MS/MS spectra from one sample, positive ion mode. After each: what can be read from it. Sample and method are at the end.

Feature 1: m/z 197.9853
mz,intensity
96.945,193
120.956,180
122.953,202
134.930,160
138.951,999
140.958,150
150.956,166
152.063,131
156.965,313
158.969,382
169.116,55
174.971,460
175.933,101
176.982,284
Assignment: Reads as inorganic or metal-containing ion. Estimated probability 0.80. Elutes at 276 s.

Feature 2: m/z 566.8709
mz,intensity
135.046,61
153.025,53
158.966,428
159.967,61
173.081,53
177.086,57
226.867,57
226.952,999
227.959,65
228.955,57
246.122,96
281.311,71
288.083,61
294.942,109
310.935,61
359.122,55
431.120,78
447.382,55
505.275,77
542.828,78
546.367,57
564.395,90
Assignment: Reads as inorganic or metal-containing ion. This scan alone may not settle the call. Estimated probability 0.71. Elutes at 593 s.

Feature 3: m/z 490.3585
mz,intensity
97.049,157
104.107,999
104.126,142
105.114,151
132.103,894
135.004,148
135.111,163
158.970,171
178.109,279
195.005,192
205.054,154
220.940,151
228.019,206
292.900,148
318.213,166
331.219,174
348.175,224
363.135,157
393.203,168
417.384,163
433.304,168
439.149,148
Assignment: Tentative composition C29H48NO5+. This scan alone may not settle the call. Elutes at 376 s.

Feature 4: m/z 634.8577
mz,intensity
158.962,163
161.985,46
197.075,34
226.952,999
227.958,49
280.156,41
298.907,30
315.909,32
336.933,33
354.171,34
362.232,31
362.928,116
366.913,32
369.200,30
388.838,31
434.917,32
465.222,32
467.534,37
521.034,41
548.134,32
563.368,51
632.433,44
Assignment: Reads as inorganic or metal-containing ion. Estimated probability 0.80. Elutes at 622 s.

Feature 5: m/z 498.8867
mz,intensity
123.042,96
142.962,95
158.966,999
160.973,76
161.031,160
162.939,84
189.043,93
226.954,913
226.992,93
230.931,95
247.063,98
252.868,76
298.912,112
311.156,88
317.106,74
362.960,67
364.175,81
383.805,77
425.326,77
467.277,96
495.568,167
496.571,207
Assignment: Reads as inorganic or metal-containing ion. This scan alone may not settle the call. Estimated probability 0.74. Elutes at 629 s.

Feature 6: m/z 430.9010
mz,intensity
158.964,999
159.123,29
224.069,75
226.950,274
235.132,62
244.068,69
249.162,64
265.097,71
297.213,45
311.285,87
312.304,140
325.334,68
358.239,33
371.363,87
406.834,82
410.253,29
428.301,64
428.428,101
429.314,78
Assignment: Reads as inorganic or metal-containing ion. This scan alone may not settle the call. Estimated probability 0.73. Elutes at 580 s.

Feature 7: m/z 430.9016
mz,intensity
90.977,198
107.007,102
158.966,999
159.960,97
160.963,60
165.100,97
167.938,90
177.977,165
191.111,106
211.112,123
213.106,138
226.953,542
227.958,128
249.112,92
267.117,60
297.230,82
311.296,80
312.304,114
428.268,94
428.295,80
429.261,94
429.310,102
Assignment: Reads as inorganic or metal-containing ion. This scan alone may not settle the call. Estimated probability 0.67. Elutes at 612 s.

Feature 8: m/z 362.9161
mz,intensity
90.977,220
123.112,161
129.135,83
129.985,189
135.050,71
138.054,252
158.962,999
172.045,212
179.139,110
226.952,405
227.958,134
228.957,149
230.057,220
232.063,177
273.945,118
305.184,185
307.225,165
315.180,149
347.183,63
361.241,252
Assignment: Reads as inorganic or metal-containing ion. This scan alone may not settle the call. Estimated probability 0.74. Elutes at 615 s.

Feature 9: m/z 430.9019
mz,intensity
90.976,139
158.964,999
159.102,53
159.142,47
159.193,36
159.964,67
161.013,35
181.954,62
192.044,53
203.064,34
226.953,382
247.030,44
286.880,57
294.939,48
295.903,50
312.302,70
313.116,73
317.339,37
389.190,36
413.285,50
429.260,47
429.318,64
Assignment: Reads as inorganic or metal-containing ion. Estimated probability 0.80. Elutes at 649 s.

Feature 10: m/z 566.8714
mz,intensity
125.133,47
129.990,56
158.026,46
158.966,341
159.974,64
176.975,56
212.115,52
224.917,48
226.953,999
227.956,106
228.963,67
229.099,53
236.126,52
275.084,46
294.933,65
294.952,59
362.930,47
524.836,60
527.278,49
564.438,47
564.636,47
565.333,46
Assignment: Reads as inorganic or metal-containing ion. This scan alone may not settle the call. Estimated probability 0.70. Elutes at 627 s.

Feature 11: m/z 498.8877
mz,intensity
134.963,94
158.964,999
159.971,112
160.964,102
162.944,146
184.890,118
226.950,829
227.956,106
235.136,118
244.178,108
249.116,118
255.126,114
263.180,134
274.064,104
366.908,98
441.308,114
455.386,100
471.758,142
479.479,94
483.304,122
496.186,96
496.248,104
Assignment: Reads as inorganic or metal-containing ion. This scan alone may not settle the call. Estimated probability 0.78. Elutes at 593 s.

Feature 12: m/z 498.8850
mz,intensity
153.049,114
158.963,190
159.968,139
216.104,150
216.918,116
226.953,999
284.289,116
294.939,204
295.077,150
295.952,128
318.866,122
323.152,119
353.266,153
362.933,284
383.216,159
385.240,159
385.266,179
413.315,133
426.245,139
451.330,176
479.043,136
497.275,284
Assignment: Reads as inorganic or metal-containing ion. This scan alone may not settle the call. Estimated probability 0.75. Elutes at 525 s.

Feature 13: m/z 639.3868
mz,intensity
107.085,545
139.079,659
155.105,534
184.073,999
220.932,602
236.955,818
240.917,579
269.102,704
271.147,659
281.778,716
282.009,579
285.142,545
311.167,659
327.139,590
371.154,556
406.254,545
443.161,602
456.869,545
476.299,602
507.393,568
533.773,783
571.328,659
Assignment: Tentative composition C34H57NO8P+. The selected precursor is its M+1 isotope peak. Elutes at 409 s.

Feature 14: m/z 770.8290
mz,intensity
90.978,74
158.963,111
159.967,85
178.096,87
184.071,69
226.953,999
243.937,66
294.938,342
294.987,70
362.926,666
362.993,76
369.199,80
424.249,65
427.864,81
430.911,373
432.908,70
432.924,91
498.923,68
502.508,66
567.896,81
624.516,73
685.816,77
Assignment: Reads as salt cluster ion (C8H13O23S2Na10+). This scan alone may not settle the call. Estimated probability 0.79. Elutes at 632 s.

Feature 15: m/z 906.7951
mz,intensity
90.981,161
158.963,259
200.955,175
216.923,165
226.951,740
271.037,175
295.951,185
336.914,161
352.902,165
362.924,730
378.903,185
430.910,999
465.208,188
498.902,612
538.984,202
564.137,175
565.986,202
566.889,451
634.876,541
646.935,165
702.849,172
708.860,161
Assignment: Reads as salt cluster ion (C10H15O27S2Na12+). This scan alone may not settle the call. Estimated probability 0.70. Elutes at 632 s.

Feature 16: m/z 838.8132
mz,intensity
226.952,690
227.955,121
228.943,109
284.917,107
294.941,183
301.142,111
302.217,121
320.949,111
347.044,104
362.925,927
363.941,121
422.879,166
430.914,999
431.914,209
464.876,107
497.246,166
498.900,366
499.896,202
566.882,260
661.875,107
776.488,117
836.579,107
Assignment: Reads as salt cluster ion (C9H11N2O25Na11K+). This scan alone may not settle the call. Estimated probability 0.66. Elutes at 629 s.

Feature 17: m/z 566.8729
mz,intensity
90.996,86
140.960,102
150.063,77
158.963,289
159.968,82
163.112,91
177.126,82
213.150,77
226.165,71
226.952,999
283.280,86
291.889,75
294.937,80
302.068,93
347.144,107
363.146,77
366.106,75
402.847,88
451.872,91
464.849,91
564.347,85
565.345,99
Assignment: Reads as inorganic or metal-containing ion. This scan alone may not settle the call. Estimated probability 0.76. Elutes at 561 s.

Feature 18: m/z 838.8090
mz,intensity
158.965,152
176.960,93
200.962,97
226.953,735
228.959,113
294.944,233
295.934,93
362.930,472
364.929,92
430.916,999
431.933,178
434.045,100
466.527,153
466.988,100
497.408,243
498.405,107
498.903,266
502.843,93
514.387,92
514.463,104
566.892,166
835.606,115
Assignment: Reads as salt cluster ion (C9H11N2O25Na11K+). This scan alone may not settle the call. Estimated probability 0.67. Elutes at 590 s.

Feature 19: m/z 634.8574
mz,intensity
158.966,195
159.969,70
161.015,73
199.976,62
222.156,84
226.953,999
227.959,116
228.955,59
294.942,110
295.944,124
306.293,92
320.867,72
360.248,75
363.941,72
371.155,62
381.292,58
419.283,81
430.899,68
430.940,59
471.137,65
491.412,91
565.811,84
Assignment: Reads as inorganic or metal-containing ion. This scan alone may not settle the call. Estimated probability 0.78. Elutes at 592 s.

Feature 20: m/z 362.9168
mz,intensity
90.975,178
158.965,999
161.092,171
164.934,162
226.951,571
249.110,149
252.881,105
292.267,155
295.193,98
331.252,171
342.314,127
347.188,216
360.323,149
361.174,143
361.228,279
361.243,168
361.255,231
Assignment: Reads as inorganic or metal-containing ion. This scan alone may not settle the call. Estimated probability 0.72. Elutes at 550 s.

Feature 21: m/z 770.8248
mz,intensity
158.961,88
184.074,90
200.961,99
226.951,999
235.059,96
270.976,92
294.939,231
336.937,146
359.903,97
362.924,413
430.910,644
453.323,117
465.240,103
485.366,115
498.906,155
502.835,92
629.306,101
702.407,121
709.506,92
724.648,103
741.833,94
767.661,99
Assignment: Reads as salt cluster ion (C8H13O23S2Na10+). This scan alone may not settle the call. Estimated probability 0.79. Elutes at 599 s.

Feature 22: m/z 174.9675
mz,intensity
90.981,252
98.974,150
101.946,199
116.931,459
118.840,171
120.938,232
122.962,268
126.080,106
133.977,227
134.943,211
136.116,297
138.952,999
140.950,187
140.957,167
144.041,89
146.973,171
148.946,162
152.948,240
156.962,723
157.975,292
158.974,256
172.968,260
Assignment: Reads as inorganic or metal-containing ion. This scan alone may not settle the call. Estimated probability 0.71. Elutes at 128 s.

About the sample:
Sample origin: Acropora yongei
MS platform: maXis
Extract: 70% methanol
Material: coral tissue extract
Method: C18 UPLC, positive ESI, maXis Q-TOF
Study: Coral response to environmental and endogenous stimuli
